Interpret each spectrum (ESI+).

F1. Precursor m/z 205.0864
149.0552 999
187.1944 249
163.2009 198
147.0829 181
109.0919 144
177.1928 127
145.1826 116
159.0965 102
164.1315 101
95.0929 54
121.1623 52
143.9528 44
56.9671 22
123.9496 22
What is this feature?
Best ion formula, uncertain: C12H13O3+. A better scan would help confirm this. Some main peaks are unassigned, so the spectrum may be mixed. Retention 8.3 min.

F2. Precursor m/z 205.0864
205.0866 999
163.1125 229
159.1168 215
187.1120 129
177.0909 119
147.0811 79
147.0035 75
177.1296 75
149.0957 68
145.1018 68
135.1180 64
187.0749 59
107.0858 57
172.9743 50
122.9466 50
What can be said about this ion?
Precursor loses H2O to 187.0749, CO to 177.0909. Best ion formula, uncertain: C12H13O3+. A better scan would help confirm this. Retention 8.8 min.

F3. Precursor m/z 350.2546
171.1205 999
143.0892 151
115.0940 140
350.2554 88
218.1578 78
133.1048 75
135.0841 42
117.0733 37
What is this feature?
Ranked ion formulas (unconfirmed): C18H40NOS2+ (score 0.14, explains 83%). Retention 8.8 min.

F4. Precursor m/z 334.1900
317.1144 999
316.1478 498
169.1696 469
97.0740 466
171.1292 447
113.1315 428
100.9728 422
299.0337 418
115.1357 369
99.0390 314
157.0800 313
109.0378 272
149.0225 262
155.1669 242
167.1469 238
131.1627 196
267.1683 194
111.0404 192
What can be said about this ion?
Small ions: 169.1696 C10H21N2+, 113.1315 C8H17+. Retention 8.3 min.

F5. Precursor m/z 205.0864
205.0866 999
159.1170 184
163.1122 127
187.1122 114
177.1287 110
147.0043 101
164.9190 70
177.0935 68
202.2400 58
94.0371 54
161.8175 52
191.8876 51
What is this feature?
Best ion formula, uncertain: C12H13O3+. A better scan would help confirm this. Retention 8.3 min.

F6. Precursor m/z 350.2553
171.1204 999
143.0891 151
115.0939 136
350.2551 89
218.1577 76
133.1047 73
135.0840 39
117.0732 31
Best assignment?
Ranked ion formulas (unconfirmed): C18H40NOS2+ (score 0.13, explains 82%). Retention 8.6 min.

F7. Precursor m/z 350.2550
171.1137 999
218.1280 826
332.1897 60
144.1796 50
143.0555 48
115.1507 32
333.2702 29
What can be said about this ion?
No annotation. Retention 8.2 min.

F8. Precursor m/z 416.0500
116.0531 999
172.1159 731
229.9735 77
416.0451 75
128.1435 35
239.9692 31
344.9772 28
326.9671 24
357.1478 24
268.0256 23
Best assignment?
Ranked ion formulas (unconfirmed): C12H18NO13S+ (score 0.11, explains 83%). Retention 8.7 min.

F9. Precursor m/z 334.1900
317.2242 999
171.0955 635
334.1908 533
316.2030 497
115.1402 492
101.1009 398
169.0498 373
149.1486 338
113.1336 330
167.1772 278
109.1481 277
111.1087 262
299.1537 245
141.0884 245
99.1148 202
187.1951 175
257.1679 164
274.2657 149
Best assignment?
Precursor loses H2O + NH3 to 299.1537. Small ions: 113.1336 C8H17+. Retention 8.5 min.

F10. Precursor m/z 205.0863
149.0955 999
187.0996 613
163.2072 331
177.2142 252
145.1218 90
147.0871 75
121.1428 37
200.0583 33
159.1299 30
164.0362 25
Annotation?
Best ion formula, uncertain: C12H13O3+. A better scan would help confirm this. Some main peaks are unassigned, so the spectrum may be mixed. Retention 8.5 min.

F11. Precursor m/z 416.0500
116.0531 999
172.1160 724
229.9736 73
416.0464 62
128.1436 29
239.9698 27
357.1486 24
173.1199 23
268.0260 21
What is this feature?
Ranked ion formulas (unconfirmed): C12H18NO13S+ (score 0.11, explains 86%). Retention 8.9 min.

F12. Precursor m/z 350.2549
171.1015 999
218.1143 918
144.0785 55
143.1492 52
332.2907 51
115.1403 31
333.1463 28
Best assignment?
Ranked ion formulas (unconfirmed): C17H36NO6+ (score 0.39, explains 65%). Retention 8.4 min.

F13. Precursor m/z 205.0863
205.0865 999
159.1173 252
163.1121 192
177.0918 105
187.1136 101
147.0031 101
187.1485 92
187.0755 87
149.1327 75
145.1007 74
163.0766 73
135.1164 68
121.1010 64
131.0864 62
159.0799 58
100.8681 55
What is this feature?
Precursor loses H2O to 187.0755, CO to 177.0918, C2H2O to 163.0766, C2H2O3 to 131.0864. Best ion formula, uncertain: C12H13O3+. A better scan would help confirm this. Retention 8.6 min.

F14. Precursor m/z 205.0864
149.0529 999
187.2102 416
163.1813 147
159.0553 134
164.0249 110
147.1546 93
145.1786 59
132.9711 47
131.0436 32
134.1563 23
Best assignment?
Best ion formula, uncertain: C12H13O3+. A better scan would help confirm this. Some main peaks are unassigned, so the spectrum may be mixed. Retention 8.8 min.

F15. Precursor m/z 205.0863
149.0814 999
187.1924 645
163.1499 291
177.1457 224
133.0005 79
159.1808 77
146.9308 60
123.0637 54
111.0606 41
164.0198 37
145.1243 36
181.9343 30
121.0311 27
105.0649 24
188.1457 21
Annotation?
Best ion formula, uncertain: C12H13O3+. A better scan would help confirm this. Some main peaks are unassigned, so the spectrum may be mixed. Retention 8.7 min.

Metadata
Acquired on: LTQ Velos ETD
Run details: run type: blank; method: LC-MS/MS lipidomics, positive mode
Title: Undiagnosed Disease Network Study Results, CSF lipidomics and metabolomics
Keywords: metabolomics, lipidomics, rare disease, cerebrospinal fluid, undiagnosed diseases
